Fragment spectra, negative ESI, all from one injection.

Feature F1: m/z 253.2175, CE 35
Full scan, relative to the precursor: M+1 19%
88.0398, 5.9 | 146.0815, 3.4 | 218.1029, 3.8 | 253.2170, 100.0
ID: Best ion formula, uncertain: C16H29O2-. This scan alone may not settle the call. RT 204 s.

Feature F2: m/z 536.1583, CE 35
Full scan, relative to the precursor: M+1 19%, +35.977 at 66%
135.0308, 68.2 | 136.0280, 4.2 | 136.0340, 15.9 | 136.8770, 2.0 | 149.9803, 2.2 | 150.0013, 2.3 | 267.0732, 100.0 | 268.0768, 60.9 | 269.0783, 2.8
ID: Ion formula C20H23N8O10-; adduct and structure open. The selected precursor is its M+1 isotope peak. Estimated probability 0.97. RT 205 s.

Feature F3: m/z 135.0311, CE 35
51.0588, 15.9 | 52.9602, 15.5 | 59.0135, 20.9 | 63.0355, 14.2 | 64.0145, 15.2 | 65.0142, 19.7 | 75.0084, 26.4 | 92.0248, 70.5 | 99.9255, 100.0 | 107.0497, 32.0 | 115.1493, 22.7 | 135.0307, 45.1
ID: Best ion formula, uncertain: C5H3N4O-. This scan alone may not settle the call. The spectrum may be mixed. RT 205 s.

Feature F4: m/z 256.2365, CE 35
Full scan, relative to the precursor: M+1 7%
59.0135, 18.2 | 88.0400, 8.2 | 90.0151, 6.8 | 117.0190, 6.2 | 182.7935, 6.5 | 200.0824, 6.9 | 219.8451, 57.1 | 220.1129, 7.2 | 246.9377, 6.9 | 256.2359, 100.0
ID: Ion formula C16H31O2-; adduct and structure open. The selected precursor is its M+1 isotope peak. RT 205 s.

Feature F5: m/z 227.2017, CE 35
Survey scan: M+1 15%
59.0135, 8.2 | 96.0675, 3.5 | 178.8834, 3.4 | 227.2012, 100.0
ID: Likely formula C14H28O2 ([M-H]-, ion C14H27O2-). Estimated probability 0.74. RT 204 s.
Chance of each structure for C14H28O2 [M-H]-: Dodecyl acetate, CCCCCCCCCCCCOC(C)=O, p=0.25; dodecan-6-yl acetate, CCCCCCC(CCCCC)OC(C)=O, p=0.03; not listed, p=0.72
Peaks: 227.2012 C14H27O2- (precursor); 59.0135 C2H3O2-

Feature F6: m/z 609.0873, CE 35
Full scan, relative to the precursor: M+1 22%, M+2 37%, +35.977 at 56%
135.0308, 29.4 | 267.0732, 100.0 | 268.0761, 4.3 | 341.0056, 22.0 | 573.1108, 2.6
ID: Unknown. RT 204 s.

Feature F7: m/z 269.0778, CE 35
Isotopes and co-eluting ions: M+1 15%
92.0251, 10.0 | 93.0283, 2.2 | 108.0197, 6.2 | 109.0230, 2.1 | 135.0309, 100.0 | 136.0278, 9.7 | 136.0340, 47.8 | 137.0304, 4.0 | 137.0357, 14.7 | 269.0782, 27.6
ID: Unknown. RT 204 s.

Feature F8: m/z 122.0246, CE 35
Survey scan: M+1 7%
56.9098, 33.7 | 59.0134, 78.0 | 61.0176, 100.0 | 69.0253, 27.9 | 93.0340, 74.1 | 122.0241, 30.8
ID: Best ion formula, uncertain: C6H4NO2-. This scan alone may not settle the call. RT 206 s.

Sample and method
Organism or sample type: Vibrio cholerae
MS platform: Thermo Fusion Orbitrap
Study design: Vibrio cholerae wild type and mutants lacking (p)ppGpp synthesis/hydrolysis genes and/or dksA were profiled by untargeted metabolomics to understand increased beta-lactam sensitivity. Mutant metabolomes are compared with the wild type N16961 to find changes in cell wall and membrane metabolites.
Strain: N16961 background
Material: bacterial cells
Method: hilic neg
Sample: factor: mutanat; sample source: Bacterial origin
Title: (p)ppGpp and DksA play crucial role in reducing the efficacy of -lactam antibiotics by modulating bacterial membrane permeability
